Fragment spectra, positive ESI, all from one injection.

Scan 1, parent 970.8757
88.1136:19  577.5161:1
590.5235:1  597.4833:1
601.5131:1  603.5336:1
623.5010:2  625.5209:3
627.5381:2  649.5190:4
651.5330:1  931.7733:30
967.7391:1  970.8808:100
Ion formula probably C62H116NO6+. This scan alone may not settle the call. Observed at 10.5 min.

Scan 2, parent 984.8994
88.1133:4  102.1285:32
577.5198:1  589.5247:2
601.5212:2[C39H69O4+]  603.5299:4[C39H71O4+]
604.5347:2  627.5358:2[C41H71O4+]
628.5397:2  629.5525:2[C41H73O4+]
631.5663:3[C41H75O4+]  651.5337:1
653.5538:1  655.5638:2[C43H75O4+]
677.5534:4[C41H75NO6+•]  679.5599:1
981.5563:1  984.8945:100[C63H118NO6+ precursor]
Ion formula probably C63H118NO6+. Likely class: Glycerolipids. Observed at 10.5 min.

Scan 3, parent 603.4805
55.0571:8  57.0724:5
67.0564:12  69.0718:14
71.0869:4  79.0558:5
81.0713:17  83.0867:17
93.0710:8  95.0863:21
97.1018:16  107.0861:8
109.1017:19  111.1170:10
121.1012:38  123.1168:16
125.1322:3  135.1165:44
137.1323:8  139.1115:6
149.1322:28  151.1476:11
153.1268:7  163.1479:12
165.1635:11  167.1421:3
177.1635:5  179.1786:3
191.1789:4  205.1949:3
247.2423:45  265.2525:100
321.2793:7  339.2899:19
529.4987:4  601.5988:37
By mass alone: 165.1635 C12H21+, 163.1479 C12H19+, 151.1476 C11H19+, 149.1322 C11H17+, 137.1323 C10H17+, 135.1165 C10H15+, 123.1168 C9H15+, 121.1012 C9H13+, 111.1170 C8H15+, 109.1017 C8H13+, 107.0861 C8H11+, 97.1018 C7H13+, 95.0863 C7H11+. Candidate ion formulas, none certain: C34H67O8+, score 0.15; C41H63O3+, score 0.09. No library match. Observed at 10.6 min.

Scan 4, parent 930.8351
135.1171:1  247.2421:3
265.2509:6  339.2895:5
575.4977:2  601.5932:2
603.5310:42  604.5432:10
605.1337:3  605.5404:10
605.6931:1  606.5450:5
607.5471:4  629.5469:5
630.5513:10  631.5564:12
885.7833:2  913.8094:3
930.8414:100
Ion formula probably C59H110NO6+. What was isolated is the M+2 isotope of that ion. Observed at 10.6 min.

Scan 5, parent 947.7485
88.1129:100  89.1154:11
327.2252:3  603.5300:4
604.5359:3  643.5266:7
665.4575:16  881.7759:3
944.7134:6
Composition C59H104KO6+; not identified further. This ion alone may not settle the call. Observed at 10.6 min.

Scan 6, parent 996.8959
88.1128:11  265.2535:5[C18H33O+]
289.2527:5[C20H33O+]  339.2903:21[C21H39O3+]
365.3057:4[C23H41O3+]  575.5147:8
577.5157:6[C37H69O4+]  601.5150:13[C39H69O4+]
603.5353:16[C39H71O4+]  627.5373:37[C41H71O4+]
629.5515:100[C41H73O4+]  629.5905:4[C42H77O3+]
631.5680:5[C41H75O4+]  653.5507:41[C43H73O4+]
655.5685:10[C43H75O4+]  679.5698:5
952.8460:4  996.8925:90[C64H118NO6+ precursor]
Ion C64H118NO6+, likely [M+NH4]+ of C64H114O6; structure open. Likely class: Glycerolipids. Observed at 10.6 min.

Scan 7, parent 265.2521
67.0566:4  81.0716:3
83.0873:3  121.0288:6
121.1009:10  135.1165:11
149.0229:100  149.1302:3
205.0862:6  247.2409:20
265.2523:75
Composition C18H33O+; not identified further. Observed at 10.6 min.

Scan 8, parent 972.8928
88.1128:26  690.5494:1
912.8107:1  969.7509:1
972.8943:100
Ion formula probably C62H118NO6+. Observed at 10.7 min.

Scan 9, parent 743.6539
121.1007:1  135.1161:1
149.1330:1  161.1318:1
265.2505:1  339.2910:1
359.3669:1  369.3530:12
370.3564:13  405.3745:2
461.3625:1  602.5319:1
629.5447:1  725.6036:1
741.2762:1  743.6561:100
Candidate ion formulas, none certain: C48H87O5+, score 0.55. Top candidate: [M+H]+ of C48H86O5. If C48H87O5+: fragments: 629.5447 C41H73O4+, 461.3625 C29H49O4+, 405.3745 C27H49O2+, 369.3530 C27H45+, 359.3669 C26H47+, 339.2910 C21H39O3+, 265.2505 C18H33O+, 161.1318 C12H17+, 149.1330 C11H17+, 135.1161 C10H15+, 121.1007 C9H13+. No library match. Observed at 10.7 min.

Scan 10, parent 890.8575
563.5046:6[C36H67O4+]  565.5203:3
577.5204:13[C37H69O4+]  589.5206:9
591.5355:100[C38H71O4+]  603.5360:70
605.5506:9[C39H73O4+]  617.5517:14
631.5674:4  873.7943:6
Ion formula probably C57H112NO5+. Observed at 10.7 min.

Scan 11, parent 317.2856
57.0729:5  67.0549:6[C5H7+]
79.0567:5  81.0704:5[C6H9+]
91.0582:5  93.0712:8
95.0847:6[C7H11+]  105.0688:4[C8H9+]
107.0854:4[C8H11+]  119.0878:3
121.0993:11  121.1175:2
123.1169:2[C9H15+ loss of C13H22O]  131.0842:5[C10H11+ loss of C12H26O]
133.0991:3  135.1154:10
145.1015:6[C11H13+ loss of C11H24O]  149.1313:6[C11H17+ loss of C11H20O]
155.1411:3  159.1151:7
161.1302:4  169.1574:3[C11H21O+ loss of C11H16]
173.1313:5[C13H17+ loss of C9H20O]  177.1270:4[C12H17O+ loss of C10H20]
187.1486:2[C14H19+ loss of C8H18O]  205.1931:7
217.1969:3  219.2098:13[C16H27+ loss of C6H10O]
233.2248:10[C17H29+ loss of C5H8O]  256.9630:3
271.2442:4  274.9881:2
289.2971:3  299.2734:47[C22H35+ loss of H2O]
300.2820:3  317.2845:100[C22H37O+ precursor]
Tentatively the lipid FA 22:3 (C22H38O2, [M+H-H2O]+). Observed at 10.8 min.

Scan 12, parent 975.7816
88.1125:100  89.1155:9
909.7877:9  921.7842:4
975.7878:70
Ion formula probably C61H108KO6+. This ion alone may not settle the call. Observed at 10.8 min.

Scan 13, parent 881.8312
550.4909:1  551.4896:1
552.5092:1  553.5074:2
577.5191:5  578.5234:10
579.5250:19  580.5344:23
581.5427:18  582.5450:13[C36H72NO4+]
599.5015:4[C34H67N2O6+]  605.5480:2[C34H73N2O6+]
606.5546:9  607.5563:17
608.5603:13[C38H74NO4+]  625.5210:1
636.6014:1  878.9887:1
881.8234:100[C54H109N2O6+ precursor]
Ion formula probably C54H109N2O6+. This ion alone may not settle the call. Observed at 10.8 min.

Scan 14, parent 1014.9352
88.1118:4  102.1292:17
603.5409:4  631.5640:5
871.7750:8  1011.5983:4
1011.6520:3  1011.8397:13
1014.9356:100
Ion formula probably C65H124NO6+. This scan alone may not settle the call. Observed at 10.9 min.

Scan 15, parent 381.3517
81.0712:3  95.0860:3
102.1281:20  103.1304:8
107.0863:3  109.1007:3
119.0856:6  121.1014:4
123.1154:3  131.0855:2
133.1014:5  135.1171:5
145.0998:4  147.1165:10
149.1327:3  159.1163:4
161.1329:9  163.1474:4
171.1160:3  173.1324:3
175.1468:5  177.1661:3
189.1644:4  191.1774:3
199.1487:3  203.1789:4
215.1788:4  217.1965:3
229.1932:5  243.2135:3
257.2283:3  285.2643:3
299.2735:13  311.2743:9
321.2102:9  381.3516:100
By mass alone: 173.1324 C13H17+, 163.1474 C12H19+, 161.1329 C12H17+, 159.1163 C12H15+, 149.1327 C11H17+, 147.1165 C11H15+, 135.1171 C10H15+, 133.1014 C10H13+, 131.0855 C10H11+, 121.1014 C9H13+, 119.0856 C9H11+, 109.1007 C8H13+, 107.0863 C8H11+, 102.1281 C6H16N+, 95.0860 C7H11+. Formula: undetermined. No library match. Observed at 10.9 min.

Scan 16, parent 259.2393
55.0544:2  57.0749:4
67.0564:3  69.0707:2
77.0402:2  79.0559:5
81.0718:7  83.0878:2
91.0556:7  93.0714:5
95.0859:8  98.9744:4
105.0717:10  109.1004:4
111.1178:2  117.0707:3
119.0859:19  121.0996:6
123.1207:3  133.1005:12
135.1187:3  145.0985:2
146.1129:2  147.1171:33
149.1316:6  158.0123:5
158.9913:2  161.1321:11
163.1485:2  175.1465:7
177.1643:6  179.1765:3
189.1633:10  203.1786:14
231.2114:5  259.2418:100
By mass alone: 133.1005 C10H13+, 111.1178 C8H15+, 95.0859 C7H11+, 69.0707 C5H9+, 55.0544 C4H7+. Formula: undetermined. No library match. Observed at 10.9 min.

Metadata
Species: Homo sapiens
Genotype: GCKR P446L variant overexpression
Method: QTOF positive mode
Treatment: oleic acid
Strain: Huh7 Lok cell line
Material: cells
Dose: 200 uM
Time: 24 h
Medium: delipidated serum DMEM
Project: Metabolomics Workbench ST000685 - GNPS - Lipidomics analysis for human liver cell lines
Keywords: Metabolomics Workbench, ST000685, MS analysis
MassIVE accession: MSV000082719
